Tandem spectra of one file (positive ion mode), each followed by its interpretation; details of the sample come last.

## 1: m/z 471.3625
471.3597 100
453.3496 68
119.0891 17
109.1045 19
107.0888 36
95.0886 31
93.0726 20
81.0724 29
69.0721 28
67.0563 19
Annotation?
Precursor loses H2O to 453.3496. RT 7.1 min.

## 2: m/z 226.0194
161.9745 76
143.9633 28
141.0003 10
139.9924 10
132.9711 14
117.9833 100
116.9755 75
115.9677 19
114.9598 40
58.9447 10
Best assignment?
Reads as inorganic or metal-containing ion. RT 7.1 min.

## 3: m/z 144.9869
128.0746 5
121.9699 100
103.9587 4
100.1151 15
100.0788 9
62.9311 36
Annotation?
Reads as inorganic or metal-containing ion. RT 7.1 min.

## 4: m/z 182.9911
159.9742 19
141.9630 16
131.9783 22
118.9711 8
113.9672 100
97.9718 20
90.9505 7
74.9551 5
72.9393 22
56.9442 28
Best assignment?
Reads as inorganic or metal-containing ion. RT 7.1 min.

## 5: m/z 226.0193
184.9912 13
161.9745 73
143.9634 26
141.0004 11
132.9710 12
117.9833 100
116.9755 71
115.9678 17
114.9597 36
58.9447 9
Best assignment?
Reads as inorganic or metal-containing ion. RT 7.2 min.

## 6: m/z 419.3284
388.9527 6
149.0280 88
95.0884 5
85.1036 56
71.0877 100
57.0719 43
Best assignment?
Composition C28H44NaO+; not identified further. Another ion of the same compound would help confirm this. Some main peaks are unassigned, so the spectrum may be mixed. RT 7.2 min.

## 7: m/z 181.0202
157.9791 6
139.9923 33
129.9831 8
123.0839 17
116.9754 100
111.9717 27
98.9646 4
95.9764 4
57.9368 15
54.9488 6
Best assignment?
Reads as inorganic or metal-containing ion. RT 7.2 min.

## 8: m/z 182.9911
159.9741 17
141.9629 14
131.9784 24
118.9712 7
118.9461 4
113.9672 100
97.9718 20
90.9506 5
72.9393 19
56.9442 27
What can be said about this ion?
Reads as inorganic or metal-containing ion. RT 7.2 min.

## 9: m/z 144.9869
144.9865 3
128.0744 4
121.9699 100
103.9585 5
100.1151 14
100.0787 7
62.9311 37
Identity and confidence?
Reads as inorganic or metal-containing ion. RT 7.2 min.

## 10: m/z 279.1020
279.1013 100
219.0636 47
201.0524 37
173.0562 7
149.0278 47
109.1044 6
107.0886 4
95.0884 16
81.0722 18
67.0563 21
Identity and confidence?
Best ion formula, uncertain: C10H19N2O5S+. The call may need more than this one scan. RT 7.2 min.

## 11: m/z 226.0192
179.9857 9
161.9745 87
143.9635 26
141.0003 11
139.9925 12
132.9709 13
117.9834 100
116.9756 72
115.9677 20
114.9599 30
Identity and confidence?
Reads as inorganic or metal-containing ion. RT 7.2 min.

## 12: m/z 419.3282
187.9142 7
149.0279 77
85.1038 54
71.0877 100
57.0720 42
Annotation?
Composition C28H44NaO+; not identified further. Another ion of the same compound would help confirm this. Some main peaks are unassigned, so the spectrum may be mixed. RT 7.2 min.

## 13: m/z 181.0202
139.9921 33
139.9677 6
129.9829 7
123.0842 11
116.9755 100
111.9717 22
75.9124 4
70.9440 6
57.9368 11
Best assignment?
Reads as inorganic or metal-containing ion. RT 7.3 min.

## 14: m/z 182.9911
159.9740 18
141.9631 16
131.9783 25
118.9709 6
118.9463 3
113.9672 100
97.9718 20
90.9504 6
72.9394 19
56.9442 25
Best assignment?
Reads as inorganic or metal-containing ion. RT 7.3 min.

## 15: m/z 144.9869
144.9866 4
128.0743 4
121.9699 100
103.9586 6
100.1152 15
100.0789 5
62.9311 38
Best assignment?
Reads as inorganic or metal-containing ion. RT 7.3 min.

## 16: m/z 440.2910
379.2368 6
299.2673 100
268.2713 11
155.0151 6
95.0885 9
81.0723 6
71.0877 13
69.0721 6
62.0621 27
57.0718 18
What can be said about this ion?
Ranked ion formulas (unconfirmed): C26H38N3O3+ 0.21. RT 7.3 min.

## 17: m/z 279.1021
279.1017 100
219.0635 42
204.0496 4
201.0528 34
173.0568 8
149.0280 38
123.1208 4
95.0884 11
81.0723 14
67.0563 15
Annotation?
Best ion formula, uncertain: C18H15O3+. This scan alone may not settle the call. RT 7.3 min.

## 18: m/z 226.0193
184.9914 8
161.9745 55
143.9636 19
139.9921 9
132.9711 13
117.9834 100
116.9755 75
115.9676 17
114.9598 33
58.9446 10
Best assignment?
Reads as inorganic or metal-containing ion. RT 7.3 min.

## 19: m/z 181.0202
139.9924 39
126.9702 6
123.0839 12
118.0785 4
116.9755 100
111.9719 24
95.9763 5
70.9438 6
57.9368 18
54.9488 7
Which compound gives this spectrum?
Reads as inorganic or metal-containing ion. RT 7.3 min.

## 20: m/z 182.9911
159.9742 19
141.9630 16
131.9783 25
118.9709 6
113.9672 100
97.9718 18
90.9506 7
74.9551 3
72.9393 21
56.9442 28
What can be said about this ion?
Reads as inorganic or metal-containing ion. RT 7.3 min.

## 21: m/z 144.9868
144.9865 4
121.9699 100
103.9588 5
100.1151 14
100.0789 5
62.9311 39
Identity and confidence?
Reads as inorganic or metal-containing ion. RT 7.3 min.

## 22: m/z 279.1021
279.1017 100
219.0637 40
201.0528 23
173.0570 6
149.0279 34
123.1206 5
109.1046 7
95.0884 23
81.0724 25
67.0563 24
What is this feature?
Best ion formula, uncertain: C18H15O3+. This scan alone may not settle the call. Some main peaks are unassigned, so the spectrum may be mixed. RT 7.4 min.

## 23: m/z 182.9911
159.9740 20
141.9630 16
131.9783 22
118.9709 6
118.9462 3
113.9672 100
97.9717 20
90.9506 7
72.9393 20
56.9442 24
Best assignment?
Reads as inorganic or metal-containing ion. RT 7.4 min.

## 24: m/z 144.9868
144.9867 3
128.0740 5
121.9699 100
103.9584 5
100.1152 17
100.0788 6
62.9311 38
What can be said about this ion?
Reads as inorganic or metal-containing ion. RT 7.4 min.

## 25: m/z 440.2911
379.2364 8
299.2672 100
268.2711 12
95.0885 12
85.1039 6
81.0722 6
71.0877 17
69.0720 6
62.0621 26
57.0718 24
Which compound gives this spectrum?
Ranked ion formulas (unconfirmed): C26H38N3O3+ 0.10. RT 7.4 min.

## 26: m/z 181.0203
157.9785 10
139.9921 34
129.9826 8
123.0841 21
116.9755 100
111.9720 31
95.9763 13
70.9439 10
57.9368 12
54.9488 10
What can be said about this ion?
Reads as inorganic or metal-containing ion. RT 7.4 min.

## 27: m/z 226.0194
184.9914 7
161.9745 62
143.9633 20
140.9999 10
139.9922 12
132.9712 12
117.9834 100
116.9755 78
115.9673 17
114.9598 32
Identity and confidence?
Reads as inorganic or metal-containing ion. RT 7.4 min.

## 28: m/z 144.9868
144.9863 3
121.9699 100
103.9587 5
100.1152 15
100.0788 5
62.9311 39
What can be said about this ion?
Reads as inorganic or metal-containing ion. RT 7.5 min.

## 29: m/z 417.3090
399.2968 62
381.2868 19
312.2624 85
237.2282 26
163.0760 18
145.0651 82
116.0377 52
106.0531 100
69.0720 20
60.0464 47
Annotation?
Precursor loses H2O to 399.2968, 2 H2O to 381.2868. RT 7.5 min.

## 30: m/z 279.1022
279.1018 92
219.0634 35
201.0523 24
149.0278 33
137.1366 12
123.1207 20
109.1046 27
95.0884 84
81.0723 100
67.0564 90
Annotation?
Best ion formula, uncertain: C18H15O3+. This scan alone may not settle the call. Some main peaks are unassigned, so the spectrum may be mixed. RT 7.5 min.

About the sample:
Sample origin: Mus musculus
Acquired on: Q Exactive
Project: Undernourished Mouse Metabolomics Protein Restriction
